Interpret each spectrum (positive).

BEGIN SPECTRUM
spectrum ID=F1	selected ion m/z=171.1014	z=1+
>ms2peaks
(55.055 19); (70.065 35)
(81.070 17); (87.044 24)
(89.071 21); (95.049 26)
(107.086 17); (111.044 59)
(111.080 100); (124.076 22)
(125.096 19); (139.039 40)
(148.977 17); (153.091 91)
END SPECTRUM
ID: Precursor loses H2O to 153.091, C2H4O2 to 111.080, CH2O2 + H2O to 107.086. Fragments with one fitting formula: 107.086 C8H11+, 87.044 C4H7O2+, 81.070 C6H9+, 55.055 C4H7+. Elutes at 0.7 min.

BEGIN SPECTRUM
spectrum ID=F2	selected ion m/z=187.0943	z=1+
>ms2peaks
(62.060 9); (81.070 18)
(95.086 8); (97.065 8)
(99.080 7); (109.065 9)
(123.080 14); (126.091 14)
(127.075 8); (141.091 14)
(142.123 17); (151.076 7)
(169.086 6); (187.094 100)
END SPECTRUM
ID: Fragments with one fitting formula: 62.060 C2H8NO+. Elutes at 0.7 min.

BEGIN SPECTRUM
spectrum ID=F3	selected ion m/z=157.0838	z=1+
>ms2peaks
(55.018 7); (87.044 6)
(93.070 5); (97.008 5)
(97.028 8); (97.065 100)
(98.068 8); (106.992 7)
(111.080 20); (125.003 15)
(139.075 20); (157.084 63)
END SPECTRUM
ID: Best ion formula, uncertain: C6H14NaO3+. This scan alone may not settle the call. Elutes at 0.6 min.
Assigned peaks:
157.084 C6H14NaO3+ precursor
97.065 C6H9O+ (H5NaO2 lost)
87.044 C4H7O2+ (C2H7NaO lost)
55.018 C3H3O+

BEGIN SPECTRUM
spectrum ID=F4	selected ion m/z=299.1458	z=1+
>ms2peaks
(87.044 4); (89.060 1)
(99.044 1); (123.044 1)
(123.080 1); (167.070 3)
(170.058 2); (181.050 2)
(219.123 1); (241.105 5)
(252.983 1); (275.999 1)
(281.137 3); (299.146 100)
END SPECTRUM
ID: Best ion formula, uncertain: C13H24NaO6+. This scan alone may not settle the call. Elutes at 0.7 min.
Assigned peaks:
299.146 C13H24NaO6+ precursor
281.137 C13H22NaO5+ (H2O lost)
241.105 C10H18NaO5+ (C3H6O lost)
219.123 C10H19O5+ (C3H5NaO lost)
123.044 C7H7O2+
99.044 C5H7O2+
89.060 C4H9O2+
87.044 C4H7O2+

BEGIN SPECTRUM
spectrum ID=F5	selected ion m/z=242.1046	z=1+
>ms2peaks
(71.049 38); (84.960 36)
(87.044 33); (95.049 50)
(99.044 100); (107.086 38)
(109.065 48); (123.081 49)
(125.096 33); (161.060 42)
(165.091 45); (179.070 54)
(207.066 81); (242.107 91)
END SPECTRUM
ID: Fragments with one fitting formula: 107.086 C8H11+. Elutes at 0.7 min.

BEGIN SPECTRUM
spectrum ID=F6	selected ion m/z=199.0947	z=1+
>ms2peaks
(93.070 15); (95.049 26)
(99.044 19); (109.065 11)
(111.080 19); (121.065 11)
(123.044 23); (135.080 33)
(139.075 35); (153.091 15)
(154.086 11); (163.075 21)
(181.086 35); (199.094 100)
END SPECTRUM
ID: Fragments with one fitting formula: 93.070 C7H9+. Elutes at 0.6 min.

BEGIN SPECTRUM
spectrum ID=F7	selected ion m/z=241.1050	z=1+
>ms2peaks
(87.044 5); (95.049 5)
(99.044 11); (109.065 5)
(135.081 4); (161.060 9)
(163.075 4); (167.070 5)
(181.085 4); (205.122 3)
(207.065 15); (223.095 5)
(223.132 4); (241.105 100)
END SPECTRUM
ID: Best ion formula, uncertain: C10H18NaO5+. Another ion of the same compound would help confirm this. Elutes at 0.7 min.
Assigned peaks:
241.105 C10H18NaO5+ precursor
223.095 C10H16NaO4+ (H2O lost)
181.085 C10H13O3+ (H5NaO2 lost)
167.070 C9H11O3+ (CH7NaO2 lost)
163.075 C10H11O2+ (H7NaO3 lost)
109.065 C7H9O+
99.044 C5H7O2+
95.049 C6H7O+
87.044 C4H7O2+

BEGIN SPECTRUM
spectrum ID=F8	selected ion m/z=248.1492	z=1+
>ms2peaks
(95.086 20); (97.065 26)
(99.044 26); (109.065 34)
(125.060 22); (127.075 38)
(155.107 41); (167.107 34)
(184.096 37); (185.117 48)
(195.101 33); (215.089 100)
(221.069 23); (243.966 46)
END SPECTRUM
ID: Composition C11H22NO5+; not identified further. Elutes at 0.7 min.
Assigned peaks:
195.101 C11H15O3+ (2 H2O + NH3 lost)
185.117 C10H17O3+ (CH5NO2 lost)
184.096 C9H14NO3+ (C2H8O2 lost)
167.107 C10H15O2+ (CH7NO3 lost)
155.107 C9H15O2+ (C2H7NO3 lost)
127.075 C7H11O2+
125.060 C7H9O2+
109.065 C7H9O+
99.044 C5H7O2+
97.065 C6H9O+
95.086 C7H11+

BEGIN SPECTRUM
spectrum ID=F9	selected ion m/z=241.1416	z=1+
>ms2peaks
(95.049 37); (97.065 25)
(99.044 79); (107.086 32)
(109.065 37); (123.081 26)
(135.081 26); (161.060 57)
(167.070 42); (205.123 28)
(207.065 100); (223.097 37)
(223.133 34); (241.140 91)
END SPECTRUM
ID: Best ion formula, uncertain: C13H21O4+. This spectrum alone may not be enough to confirm it. Elutes at 0.7 min.
Assigned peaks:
223.133 C13H19O3+ (H2O lost)
205.123 C13H17O2+ (2 H2O lost)
167.070 C9H11O3+ (C4H10O lost)
161.060 C10H9O2+ (C3H12O2 lost)
109.065 C7H9O+
107.086 C8H11+
99.044 C5H7O2+
97.065 C6H9O+
95.049 C6H7O+

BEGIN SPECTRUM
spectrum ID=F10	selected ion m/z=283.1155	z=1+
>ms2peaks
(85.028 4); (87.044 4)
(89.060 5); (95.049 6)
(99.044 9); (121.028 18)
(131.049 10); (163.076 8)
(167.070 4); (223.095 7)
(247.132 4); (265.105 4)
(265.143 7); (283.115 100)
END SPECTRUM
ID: Best ion formula, uncertain: C12H20NaO6+. This scan alone may not settle the call. Elutes at 0.7 min.
Assigned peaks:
283.115 C12H20NaO6+ precursor
265.105 C12H18NaO5+ (H2O lost)
223.095 C10H16NaO4+ (C2H4O2 lost)
167.070 C9H11O3+
163.076 C10H11O2+
131.049 C9H7O+
121.028 C7H5O2+
99.044 C5H7O2+
95.049 C6H7O+
89.060 C4H9O2+
87.044 C4H7O2+
85.028 C4H5O2+

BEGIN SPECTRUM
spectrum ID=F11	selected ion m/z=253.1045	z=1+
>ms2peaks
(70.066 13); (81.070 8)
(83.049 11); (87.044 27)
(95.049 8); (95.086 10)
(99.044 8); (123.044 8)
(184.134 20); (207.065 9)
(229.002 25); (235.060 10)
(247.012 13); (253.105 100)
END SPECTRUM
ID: Fragments with one fitting formula: 95.086 C7H11+, 87.044 C4H7O2+, 81.070 C6H9+, 70.066 C4H8N+. Elutes at 0.6 min.

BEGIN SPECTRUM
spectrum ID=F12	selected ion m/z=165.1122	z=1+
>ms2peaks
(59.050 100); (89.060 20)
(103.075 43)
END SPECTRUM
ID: [M+H]+ of C7H16O4, probably Triethylene glycol monomethyl ether, COCCOCCOCCO. Likely class: Organooxygen compounds. Elutes at 0.7 min.
Ranked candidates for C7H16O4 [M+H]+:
Triethylene glycol monomethyl ether, COCCOCCOCCO (0.75)
something else (0.25)
Assigned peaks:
103.075 C5H11O2+ (C2H6O2 lost)
89.060 C4H9O2+ (C3H8O2 lost)
59.050 C3H7O+

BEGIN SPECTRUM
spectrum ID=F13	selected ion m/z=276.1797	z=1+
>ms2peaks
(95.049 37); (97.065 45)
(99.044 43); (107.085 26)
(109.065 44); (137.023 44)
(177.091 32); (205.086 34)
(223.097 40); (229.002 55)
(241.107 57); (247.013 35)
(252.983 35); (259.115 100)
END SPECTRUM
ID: Best ion formula, uncertain: C13H26NO5+. Another ion of the same compound would help confirm this. Elutes at 0.7 min.
Assigned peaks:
177.091 C11H13O2+ (C2H13NO3 lost)
137.023 C7H5O3+
109.065 C7H9O+
107.085 C8H11+
99.044 C5H7O2+
97.065 C6H9O+
95.049 C6H7O+

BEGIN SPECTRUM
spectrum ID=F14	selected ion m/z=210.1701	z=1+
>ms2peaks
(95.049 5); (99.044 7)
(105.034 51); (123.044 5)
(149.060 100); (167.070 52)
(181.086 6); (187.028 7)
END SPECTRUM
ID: Best ion formula, uncertain: C9H24NO4+. This spectrum alone may not be enough to confirm it. Much of the strong signal is not assigned to this ion. Elutes at 0.7 min.

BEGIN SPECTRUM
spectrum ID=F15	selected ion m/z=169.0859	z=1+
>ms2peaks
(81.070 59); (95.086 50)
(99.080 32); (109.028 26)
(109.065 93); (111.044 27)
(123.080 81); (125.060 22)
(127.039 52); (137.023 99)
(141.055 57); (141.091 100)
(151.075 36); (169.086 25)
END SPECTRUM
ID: Ion C9H13O3+, likely [M+H]+ of C9H12O3; structure open. Elutes at 0.7 min.
Ranked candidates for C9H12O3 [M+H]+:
Epoxyoxophorone, CC1(C)CC(=O)C2OC2(C)C1=O (0.05)
8-oxaspiro[4.5]decane-7,9-dione, O=C1CC2(CCCC2)CC(=O)O1 (0.05)
something else (0.90)
Assigned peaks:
169.086 C9H13O3+ precursor
151.075 C9H11O2+ (H2O lost)
141.091 C8H13O2+ (CO lost)
141.055 C7H9O3+ (C2H4 lost)
127.039 C6H7O3+ (C3H6 lost)
125.060 C7H9O2+ (C2H4O lost)
111.044 C6H7O2+ (C3H6O lost)
109.065 C7H9O+ (C2H4O2 lost)
109.028 C6H5O2+ (C3H8O lost)
99.080 C6H11O+ (C3H2O2 lost)
95.086 C7H11+ (C2H2O3 lost)
81.070 C6H9+ (C3H4O3 lost)

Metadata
Source: Homo sapiens
MS platform: Q Exactive
Sample: material: oral cavity swab; extract: ethanol-water (9:1); method: C18 reverse phase, positive ESI, Q Exactive; time: day 0
